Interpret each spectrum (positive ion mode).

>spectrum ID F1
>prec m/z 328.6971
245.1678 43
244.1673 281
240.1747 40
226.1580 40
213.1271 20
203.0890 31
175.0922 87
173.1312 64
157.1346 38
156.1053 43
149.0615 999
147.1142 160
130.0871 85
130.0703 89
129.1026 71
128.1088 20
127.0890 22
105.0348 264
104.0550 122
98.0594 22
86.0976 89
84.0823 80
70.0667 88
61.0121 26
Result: Fragments with one fitting formula: 86.0976 C5H12N+, 84.0823 C5H10N+, 70.0667 C4H8N+. Retention 2.4 min.

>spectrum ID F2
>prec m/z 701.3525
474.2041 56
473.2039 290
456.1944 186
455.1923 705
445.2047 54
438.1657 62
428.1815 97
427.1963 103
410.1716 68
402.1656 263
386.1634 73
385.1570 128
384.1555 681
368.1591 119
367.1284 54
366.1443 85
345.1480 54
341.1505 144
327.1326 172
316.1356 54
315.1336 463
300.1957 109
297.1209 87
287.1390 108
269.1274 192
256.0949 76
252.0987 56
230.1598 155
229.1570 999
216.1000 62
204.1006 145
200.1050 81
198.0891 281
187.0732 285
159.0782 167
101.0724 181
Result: C29H49N8O12+; most likely C29H48N8O12 as [M+H]+. No structure assigned. Class: Polypeptides. Retention 2.6 min.
Structure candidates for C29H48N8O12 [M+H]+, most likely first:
- 30% CC(C)CC(NC(=O)C1CCCN1C(=O)C(C)NC(=O)C(CO)NC(=O)C(CCC(N)=O)NC(=O)C(C)NC(=O)C(N)CC(=O)O)C(=O)O
- 70% not listed

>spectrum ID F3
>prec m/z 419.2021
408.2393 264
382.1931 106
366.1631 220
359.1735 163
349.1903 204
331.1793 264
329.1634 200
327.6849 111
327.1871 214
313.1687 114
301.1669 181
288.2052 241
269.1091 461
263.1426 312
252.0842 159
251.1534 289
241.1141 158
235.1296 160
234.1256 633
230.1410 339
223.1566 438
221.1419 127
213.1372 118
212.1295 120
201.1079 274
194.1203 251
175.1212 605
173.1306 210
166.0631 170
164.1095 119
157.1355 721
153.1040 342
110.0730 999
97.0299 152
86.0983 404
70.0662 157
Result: Fragments with one fitting formula: 86.0983 C5H12N+, 70.0662 C4H8N+. Often a marker: 86.0983 (leucine or isoleucine immonium), 70.0662 (proline immonium); isomers are possible. Ranked ion formulas (unconfirmed): C22H31N2O4S+ (score 0.14, explains 96%). Retention 2.8 min.

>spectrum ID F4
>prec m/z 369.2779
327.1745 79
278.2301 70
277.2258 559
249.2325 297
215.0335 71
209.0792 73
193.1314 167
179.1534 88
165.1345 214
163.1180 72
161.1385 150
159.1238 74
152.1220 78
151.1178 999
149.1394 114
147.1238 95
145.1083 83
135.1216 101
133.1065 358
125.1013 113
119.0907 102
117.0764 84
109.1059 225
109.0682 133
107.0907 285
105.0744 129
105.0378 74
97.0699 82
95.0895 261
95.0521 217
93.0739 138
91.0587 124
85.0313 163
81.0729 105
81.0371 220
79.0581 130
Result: Best ion formula, uncertain: C25H37O2+. The call may need more than this one scan. Some main peaks are unassigned, so the spectrum may be mixed. Retention 6.4 min.

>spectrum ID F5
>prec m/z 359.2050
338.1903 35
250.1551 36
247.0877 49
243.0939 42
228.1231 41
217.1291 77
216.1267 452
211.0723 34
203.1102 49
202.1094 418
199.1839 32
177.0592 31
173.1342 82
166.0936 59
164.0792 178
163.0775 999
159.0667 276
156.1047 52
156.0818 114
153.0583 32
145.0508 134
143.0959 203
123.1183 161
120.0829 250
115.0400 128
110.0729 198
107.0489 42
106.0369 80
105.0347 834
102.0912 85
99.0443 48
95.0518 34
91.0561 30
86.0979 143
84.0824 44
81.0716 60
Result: Best ion formula, uncertain: C21H28NO4+. What was isolated is the M+1 isotope of that ion. Retention 3.5 min.

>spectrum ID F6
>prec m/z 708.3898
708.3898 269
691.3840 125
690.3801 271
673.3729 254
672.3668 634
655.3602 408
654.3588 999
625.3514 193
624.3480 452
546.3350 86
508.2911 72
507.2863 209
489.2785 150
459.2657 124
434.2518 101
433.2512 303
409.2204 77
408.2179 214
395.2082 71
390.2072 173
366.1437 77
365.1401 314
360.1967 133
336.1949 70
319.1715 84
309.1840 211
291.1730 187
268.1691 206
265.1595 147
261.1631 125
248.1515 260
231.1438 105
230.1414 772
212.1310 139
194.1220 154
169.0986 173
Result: Losses from the precursor: H2O to 690.3801, 2 H2O to 672.3668, 3 H2O to 654.3588. Ranked ion formulas (unconfirmed): C37H59NO10P+ (score 0.55, explains 100%). Top candidate: [M+H]+ of C37H58NO10P. Retention 3.6 min.

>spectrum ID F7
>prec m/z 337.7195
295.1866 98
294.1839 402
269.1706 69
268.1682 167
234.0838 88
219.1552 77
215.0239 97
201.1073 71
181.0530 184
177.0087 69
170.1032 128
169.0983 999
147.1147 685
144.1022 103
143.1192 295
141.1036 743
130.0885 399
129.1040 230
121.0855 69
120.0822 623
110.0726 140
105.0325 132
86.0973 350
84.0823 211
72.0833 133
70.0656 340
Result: Fragments with one fitting formula: 130.0885 C6H12NO2+, 86.0973 C5H12N+, 84.0823 C5H10N+, 70.0656 C4H8N+. Often a marker: 86.0973 (leucine or isoleucine immonium), 84.0823 (lysine or pipecolate immonium), 70.0656 (proline immonium); isomers are possible. Retention 3.2 min.

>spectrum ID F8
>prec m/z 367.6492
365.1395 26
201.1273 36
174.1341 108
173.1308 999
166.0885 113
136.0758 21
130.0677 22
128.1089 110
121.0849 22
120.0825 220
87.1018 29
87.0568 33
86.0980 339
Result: Fragments with one fitting formula: 128.1089 C7H14NO+, 86.0980 C5H12N+. Often a marker: 86.0980 (leucine or isoleucine immonium); isomers are possible. Retention 3.3 min.

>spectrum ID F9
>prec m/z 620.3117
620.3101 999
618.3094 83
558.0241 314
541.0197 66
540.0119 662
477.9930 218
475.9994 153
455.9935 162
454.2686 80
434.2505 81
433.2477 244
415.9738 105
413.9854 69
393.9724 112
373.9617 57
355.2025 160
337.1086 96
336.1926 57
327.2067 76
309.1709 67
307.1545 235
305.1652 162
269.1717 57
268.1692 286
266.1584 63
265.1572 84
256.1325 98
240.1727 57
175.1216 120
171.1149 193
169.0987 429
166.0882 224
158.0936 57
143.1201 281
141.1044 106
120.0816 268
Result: Best ion formula, uncertain: C25H50NO16+. The call may need more than this one scan. Some main peaks are unassigned, so the spectrum may be mixed. Retention 3.4 min.

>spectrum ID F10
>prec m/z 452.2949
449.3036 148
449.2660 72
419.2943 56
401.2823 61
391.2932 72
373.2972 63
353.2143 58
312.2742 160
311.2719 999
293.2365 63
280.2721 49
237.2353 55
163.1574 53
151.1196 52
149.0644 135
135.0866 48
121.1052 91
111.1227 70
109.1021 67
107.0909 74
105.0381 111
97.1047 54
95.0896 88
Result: Fragments with one fitting formula: 163.1574 C6H19N4O+, 109.1021 C8H13+. Retention 6.0 min.

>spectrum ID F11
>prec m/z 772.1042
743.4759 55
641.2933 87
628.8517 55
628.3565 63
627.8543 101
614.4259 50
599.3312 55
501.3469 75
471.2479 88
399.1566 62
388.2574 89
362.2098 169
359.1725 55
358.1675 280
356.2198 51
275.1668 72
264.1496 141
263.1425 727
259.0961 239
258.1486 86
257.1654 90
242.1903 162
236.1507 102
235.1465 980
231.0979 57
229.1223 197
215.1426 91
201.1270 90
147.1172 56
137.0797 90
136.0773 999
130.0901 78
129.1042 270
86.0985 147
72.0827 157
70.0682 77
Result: Fragments with one fitting formula: 129.1042 C6H13N2O+, 86.0985 C5H12N+, 72.0827 C4H10N+. Retention 4.0 min.

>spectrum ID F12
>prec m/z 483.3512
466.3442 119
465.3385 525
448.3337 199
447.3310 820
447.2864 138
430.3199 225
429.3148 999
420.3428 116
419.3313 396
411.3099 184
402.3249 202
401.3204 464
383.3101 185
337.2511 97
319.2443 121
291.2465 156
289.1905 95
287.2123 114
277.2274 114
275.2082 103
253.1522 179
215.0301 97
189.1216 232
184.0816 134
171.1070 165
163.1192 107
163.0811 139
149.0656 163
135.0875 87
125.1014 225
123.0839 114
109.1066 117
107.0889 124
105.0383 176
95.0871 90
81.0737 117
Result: Losses from the precursor: H2O to 465.3385, 2 H2O to 447.3310. Fragments with one fitting formula: 95.0871 C7H11+. Retention 6.3 min.

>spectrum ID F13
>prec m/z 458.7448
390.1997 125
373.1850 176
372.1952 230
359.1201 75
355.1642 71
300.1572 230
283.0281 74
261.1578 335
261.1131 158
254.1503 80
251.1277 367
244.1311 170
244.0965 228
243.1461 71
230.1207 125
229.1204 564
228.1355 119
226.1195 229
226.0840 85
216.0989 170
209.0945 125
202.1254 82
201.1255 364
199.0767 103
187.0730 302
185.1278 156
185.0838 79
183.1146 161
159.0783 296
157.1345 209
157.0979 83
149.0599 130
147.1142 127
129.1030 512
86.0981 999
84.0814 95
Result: Fragments with one fitting formula: 86.0981 C5H12N+, 84.0814 C5H10N+. Often a marker: 86.0981 (leucine or isoleucine immonium); isomers are possible. Retention 2.3 min.

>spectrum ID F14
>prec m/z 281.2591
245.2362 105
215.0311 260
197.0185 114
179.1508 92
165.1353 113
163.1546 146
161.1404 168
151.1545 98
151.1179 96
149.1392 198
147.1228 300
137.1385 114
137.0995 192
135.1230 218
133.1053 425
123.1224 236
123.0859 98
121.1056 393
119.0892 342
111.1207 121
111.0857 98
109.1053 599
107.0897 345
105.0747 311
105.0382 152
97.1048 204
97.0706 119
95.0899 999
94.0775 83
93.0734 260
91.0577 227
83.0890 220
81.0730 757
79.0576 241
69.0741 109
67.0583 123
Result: Losses from the precursor: 2 H2O to 245.2362. Retention 6.1 min.

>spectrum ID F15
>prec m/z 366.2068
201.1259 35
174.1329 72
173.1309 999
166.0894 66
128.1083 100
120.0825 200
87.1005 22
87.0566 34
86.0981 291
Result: Best ion formula, uncertain: C18H28N3O5+. This scan alone may not settle the call. Retention 3.3 min.
Structure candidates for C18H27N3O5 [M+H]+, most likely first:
- 11% Ser-Leu-Phe, CC(C)CC(NC(=O)C(N)CO)C(=O)NC(Cc1ccccc1)C(=O)O
- 89% not listed

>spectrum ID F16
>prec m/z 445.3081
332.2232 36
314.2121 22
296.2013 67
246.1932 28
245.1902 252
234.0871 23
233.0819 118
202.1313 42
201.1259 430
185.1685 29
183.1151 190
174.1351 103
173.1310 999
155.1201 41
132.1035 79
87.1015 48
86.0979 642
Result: Best ion formula, uncertain: C21H41N4O6+. This scan alone may not settle the call. Retention 3.7 min.

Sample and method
Source: Homo sapiens
Mass spectrometer: maXis
Preparation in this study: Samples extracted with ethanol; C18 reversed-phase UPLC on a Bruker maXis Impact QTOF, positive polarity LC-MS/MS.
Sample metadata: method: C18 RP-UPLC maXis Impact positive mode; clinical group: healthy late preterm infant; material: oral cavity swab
